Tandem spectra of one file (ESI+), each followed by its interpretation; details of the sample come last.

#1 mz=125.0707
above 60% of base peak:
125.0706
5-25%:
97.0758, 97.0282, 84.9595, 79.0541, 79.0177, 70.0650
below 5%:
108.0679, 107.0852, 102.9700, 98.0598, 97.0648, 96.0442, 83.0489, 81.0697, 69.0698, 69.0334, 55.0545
Likely formula C6H8N2O ([M+H]+, ion C6H9N2O+). Confidence 0.81. Retention time: 0.5 min.
Peak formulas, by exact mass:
  55.0545 = C4H7+ (C2H2N2O lost)
  69.0334 = C4H5O+ (C2H4N2 lost)
  69.0698 = C5H9+ (CN2O lost)
  70.0650 = C4H8N+ (C2HNO lost)
  79.0177 = C5H3O+ (CH6N2 lost)
  83.0489 = C5H7O+ (CH2N2 lost)
  96.0442 = C5H6NO+ (CH3N lost)
  97.0758 = C5H9N2+ (CO lost)
  98.0598 = C5H8NO+ (HCN lost)
  108.0679 = C6H8N2+•
  125.0706 = C6H9N2O+ precursor

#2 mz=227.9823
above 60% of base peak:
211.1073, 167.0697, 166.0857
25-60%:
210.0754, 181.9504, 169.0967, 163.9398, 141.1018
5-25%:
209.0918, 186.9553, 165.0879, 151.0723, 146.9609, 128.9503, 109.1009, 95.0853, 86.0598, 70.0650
Reads as iron adduct ion (FeC6H8N2O4+). A better scan would help confirm this. Confidence 0.85. Retention time: 0.6 min.

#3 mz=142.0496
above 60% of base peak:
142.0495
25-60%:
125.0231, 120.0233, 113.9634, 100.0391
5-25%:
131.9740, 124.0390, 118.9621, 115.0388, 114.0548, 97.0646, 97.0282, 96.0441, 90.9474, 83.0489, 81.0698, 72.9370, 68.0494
Ion formula C6H8NO3+; adduct and structure open. A better scan would help confirm this. Retention time: 0.6 min.

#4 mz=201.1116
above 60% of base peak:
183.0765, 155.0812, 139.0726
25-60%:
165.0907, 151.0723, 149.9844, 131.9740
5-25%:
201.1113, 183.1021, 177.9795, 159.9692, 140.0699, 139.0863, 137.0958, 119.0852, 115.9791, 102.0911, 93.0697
Likely formula C10H16O4 ([M+H]+, ion C10H17O4+). Some main peaks are unassigned, so the spectrum may be mixed. Retention time: 0.5 min.

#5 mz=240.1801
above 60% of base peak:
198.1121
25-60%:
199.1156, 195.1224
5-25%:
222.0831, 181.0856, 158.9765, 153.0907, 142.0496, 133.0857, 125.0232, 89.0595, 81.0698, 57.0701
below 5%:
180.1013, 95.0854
Ion formula probably C10H26NO5+. A better scan would help confirm this. Some main peaks are unassigned, so the spectrum may be mixed. Retention time: 0.5 min.

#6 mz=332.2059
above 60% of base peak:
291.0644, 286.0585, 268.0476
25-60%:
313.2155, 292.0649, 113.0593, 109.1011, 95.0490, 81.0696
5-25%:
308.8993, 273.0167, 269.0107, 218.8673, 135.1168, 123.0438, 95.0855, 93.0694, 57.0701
Ion formula probably C16H30NO6+. A better scan would help confirm this. Retention time: 0.6 min.

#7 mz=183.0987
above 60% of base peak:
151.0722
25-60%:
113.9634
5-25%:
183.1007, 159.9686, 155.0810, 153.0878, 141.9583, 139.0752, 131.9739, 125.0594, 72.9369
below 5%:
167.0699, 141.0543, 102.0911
Ion formula probably C6H11N6O+. Possibly formed in the source. Confidence 0.89. Retention time: 0.5 min.

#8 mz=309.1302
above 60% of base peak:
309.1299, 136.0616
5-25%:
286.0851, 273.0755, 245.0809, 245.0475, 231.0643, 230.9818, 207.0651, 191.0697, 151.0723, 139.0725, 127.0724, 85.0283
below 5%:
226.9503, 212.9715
Likely formula C12H16N6O4 ([M+H]+, ion C12H17N6O4+). A better scan would help confirm this. Confidence 0.72. Retention time: 0.5 min.
Possible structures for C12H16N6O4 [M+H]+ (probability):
  NECA, CCNC(=O)C1OC(n2cnc3c(N)ncnc32)C(O)C1O, p=0.22
  something else, p=0.78
Peak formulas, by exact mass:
  85.0283 = C4H5O2+
  136.0616 = C5H6N5+
  309.1299 = C12H17N6O4+ precursor

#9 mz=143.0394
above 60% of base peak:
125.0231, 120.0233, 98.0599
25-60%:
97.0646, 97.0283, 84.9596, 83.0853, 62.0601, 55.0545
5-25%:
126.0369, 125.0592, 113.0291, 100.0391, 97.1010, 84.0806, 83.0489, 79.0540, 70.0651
Mass differences fit CH2O to 113.0291. Fragments with one fitting formula: 98.0599 C5H8NO+, 97.0646 C6H9O+, 83.0489 C5H7O+, 79.0540 C6H7+, 70.0651 C4H8N+. Retention time: 0.5 min.

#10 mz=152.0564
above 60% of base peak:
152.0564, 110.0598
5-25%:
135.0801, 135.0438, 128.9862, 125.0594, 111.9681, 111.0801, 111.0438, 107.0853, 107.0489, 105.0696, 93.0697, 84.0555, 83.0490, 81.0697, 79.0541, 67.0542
Ion formula probably C5H6N5O+. Retention time: 0.5 min.

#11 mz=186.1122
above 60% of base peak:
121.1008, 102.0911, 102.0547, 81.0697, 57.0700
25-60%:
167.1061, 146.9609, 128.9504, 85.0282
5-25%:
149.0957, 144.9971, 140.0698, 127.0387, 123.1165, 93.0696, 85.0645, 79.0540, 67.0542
Likely formula C9H15NO3 ([M+H]+, ion C9H16NO3+). Confidence 0.82. Retention time: 0.4 min.
Possible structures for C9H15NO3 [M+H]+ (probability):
  CC(=O)CC(=O)NC(=O)CC(C)C (in silico), p=0.07
  2-methyl-N-(3-oxobutanoyl)butanamide, CCC(C)C(=O)NC(=O)CC(C)=O, p=0.06
  N-(3-oxobutanoyl)pentanamide, CCCCC(=O)NC(=O)CC(C)=O, p=0.04
  something else, p=0.83
Peak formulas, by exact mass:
  57.0700 = C4H9+
  67.0542 = C5H7+
  79.0540 = C6H7+
  81.0697 = C6H9+
  85.0282 = C4H5O2+
  85.0645 = C5H9O+
  93.0696 = C7H9+ (C2H7NO3 lost)
  102.0547 = C4H8NO2+ (C5H8O lost)
  102.0911 = C5H12NO+ (C4H4O2 lost)
  127.0387 = C6H7O3+ (C3H9N lost)
  140.0698 = C7H10NO2+ (C2H6O lost)

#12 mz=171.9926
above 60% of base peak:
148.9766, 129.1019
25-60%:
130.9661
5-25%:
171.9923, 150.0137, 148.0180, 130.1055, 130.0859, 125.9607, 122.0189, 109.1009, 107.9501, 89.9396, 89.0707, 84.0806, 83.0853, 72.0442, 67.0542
Likely inorganic or metal-containing ion. Confidence 0.80. Retention time: 0.6 min.

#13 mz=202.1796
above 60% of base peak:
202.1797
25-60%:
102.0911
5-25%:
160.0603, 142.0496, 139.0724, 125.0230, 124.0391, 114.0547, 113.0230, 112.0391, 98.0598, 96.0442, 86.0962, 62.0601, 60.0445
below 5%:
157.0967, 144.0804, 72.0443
Ion formula C11H24NO2+; adduct and structure open. A better scan would help confirm this. Retention time: 0.4 min.

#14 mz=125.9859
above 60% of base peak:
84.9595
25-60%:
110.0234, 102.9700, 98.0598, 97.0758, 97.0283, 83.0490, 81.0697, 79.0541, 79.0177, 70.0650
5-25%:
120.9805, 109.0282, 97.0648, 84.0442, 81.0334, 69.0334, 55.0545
Fragments with one fitting formula: 79.0177 C5H3O+. Retention time: 0.5 min.

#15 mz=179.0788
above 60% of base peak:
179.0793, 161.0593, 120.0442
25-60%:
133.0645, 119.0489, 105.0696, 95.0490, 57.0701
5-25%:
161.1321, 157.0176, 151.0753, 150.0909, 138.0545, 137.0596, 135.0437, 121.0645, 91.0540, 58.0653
Ion formula probably C7H12N2NaO2+. Another ion of the same compound would help confirm this. Retention time: 0.5 min.

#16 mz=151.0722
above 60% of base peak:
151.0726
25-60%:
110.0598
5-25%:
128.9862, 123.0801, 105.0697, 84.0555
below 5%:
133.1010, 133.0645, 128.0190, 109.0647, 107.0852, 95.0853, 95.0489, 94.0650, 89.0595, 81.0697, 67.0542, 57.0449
Ion formula probably C7H12NaO2+. Another ion of the same compound would help confirm this. Retention time: 0.5 min.

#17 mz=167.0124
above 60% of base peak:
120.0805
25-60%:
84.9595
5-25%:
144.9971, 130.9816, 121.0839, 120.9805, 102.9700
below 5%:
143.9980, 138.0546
Reads as calcium adduct ion (CaC5H7N2O2+). A better scan would help confirm this. Confidence 0.84. Retention time: 0.5 min.

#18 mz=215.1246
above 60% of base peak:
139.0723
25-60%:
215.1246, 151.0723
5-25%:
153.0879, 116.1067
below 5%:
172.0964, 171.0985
Tentatively 2-N,4-N-bis(methoxymethyl)-1,3,5-triazine-2,4,6-triamine, COCNc1nc(N)nc(NCOC)n1 (C7H14N6O2, [M+H]+). Likely class: Triazines. Confidence 0.66. Retention time: 0.6 min.
Possible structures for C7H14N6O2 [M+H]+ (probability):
  2-N,4-N-bis(methoxymethyl)-1,3,5-triazine-2,4,6-triamine, COCNc1nc(N)nc(NCOC)n1, p=0.66
  2-N,2-N-bis(methoxymethyl)-1,3,5-triazine-2,4,6-triamine, COCN(COC)c1nc(N)nc(N)n1, p=0.10
  something else, p=0.24

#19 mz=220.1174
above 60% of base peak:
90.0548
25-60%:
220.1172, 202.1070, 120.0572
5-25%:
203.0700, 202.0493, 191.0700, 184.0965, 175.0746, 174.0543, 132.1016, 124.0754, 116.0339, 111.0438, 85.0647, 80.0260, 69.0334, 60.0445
[M+H]+ of C9H17NO5, probably pantothenic acid, CC(C)(CO)C(O)C(=O)NCCC(=O)O. Confidence 0.78. Retention time: 0.6 min.
Possible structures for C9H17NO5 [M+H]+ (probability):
  pantothenic acid, CC(C)(CO)C(O)C(=O)NCCC(=O)O, p=0.78
  CC(C)(CO)C(O)C(=O)OCCC(N)=O, p=0.03
  something else, p=0.19
Peak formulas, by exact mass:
  60.0445 = C2H6NO+
  69.0334 = C4H5O+
  85.0647 = C5H9O+
  90.0548 = C3H8NO2+
  111.0438 = C6H7O2+
  116.0339 = C4H6NO3+ from *C(=O)NCCC(=O)O
  120.0572 = C8H8O+•
  124.0754 = C7H10NO+ (C2H8O4 lost)
  132.1016 = C6H14NO2+ (C3H4O3 lost)
  184.0965 = C9H14NO3+ (2 H2O lost)
  202.1070 = C9H16NO4+ (H2O lost)
  220.1172 = C9H18NO5+ precursor

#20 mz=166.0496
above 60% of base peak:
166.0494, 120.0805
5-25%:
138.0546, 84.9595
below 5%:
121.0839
Ion formula probably C8H8NO3+. Some main peaks are unassigned, so the spectrum may be mixed. Retention time: 0.5 min.

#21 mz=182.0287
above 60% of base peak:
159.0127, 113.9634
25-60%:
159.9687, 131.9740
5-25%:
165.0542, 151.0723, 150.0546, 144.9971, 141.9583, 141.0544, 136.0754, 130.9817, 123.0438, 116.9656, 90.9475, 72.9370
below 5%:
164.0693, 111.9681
Fragments with one fitting formula: 123.0438 C7H7O2+. Retention time: 0.4 min.

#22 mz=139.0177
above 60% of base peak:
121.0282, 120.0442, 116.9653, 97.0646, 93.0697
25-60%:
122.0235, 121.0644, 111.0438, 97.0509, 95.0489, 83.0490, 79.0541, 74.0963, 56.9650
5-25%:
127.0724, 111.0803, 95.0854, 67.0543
Unknown. Retention time: 0.5 min.

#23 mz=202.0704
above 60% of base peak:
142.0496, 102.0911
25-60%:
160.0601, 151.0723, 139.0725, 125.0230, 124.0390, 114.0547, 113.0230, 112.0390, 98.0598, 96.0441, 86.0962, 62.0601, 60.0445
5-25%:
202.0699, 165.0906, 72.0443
Ion formula probably C8H12NO5+. Confidence 0.79. Retention time: 0.5 min.
Possible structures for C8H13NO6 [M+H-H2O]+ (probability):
  CC(=O)NC1C(=O)OC(CO)C(O)C1O, p=0.18
  something else, p=0.82
Peak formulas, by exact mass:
  60.0445 = C2H6NO+
  62.0601 = C2H8NO+
  72.0443 = C3H6NO+
  86.0962 = C5H12N+
  96.0441 = C5H6NO+
  98.0598 = C5H8NO+
  102.0911 = C5H12NO+ (C3O4 lost)
  112.0390 = C5H6NO2+ (C3H6O3 lost)
  113.0230 = C5H5O3+ (C3H7NO2 lost)
  114.0547 = C5H8NO2+ (C3H4O3 lost)
  124.0390 = C6H6NO2+ (C2H6O3 lost)
  125.0230 = C6H5O3+ (C2H7NO2 lost)
  142.0496 = C6H8NO3+ (C2H4O2 lost)
  160.0601 = C6H10NO4+ (C2H2O lost)
  202.0699 = C8H12NO5+ precursor

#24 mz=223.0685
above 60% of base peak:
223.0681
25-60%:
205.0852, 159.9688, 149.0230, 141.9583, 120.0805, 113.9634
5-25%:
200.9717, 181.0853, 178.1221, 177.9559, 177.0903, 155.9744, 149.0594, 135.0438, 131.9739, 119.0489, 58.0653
Ion formula C8H12N2NaO4+; adduct and structure open. Another ion of the same compound would help confirm this. Some main peaks are unassigned, so the spectrum may be mixed. Retention time: 0.6 min.

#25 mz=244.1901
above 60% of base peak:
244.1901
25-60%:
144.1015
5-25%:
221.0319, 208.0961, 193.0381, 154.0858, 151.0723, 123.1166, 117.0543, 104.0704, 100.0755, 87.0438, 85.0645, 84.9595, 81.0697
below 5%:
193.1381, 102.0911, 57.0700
Likely formula C13H25NO3 ([M+H]+, ion C13H26NO3+). Confidence 0.76. Retention time: 0.5 min.
Possible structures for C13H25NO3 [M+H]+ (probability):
  CC(=O)OCCN1C(C)(C)CC(O)CC1(C)C (in silico), p=0.05
  CC1(C)CC(O)CC(C)(C)N1CCCC(=O)O, p=0.04
  CCOC(=O)CN1C(C)(C)CC(O)CC1(C)C, p=0.03
  something else, p=0.88
Peak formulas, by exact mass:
  57.0700 = C4H9+
  81.0697 = C6H9+
  85.0645 = C5H9O+
  87.0438 = C4H7O2+
  100.0755 = C5H10NO+
  102.0911 = C5H12NO+
  104.0704 = C4H10NO2+
  117.0543 = C5H9O3+
  123.1166 = C9H15+
  144.1015 = C7H14NO2+
  244.1901 = C13H26NO3+ precursor

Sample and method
Source: Alternaria
MS platform: Q Exactive
Time: 3 weeks
Material: fungal culture extract
Method: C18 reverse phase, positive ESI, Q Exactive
Extract: ethyl acetate
Dataset: Chemical and Genetic Fungal Diversity
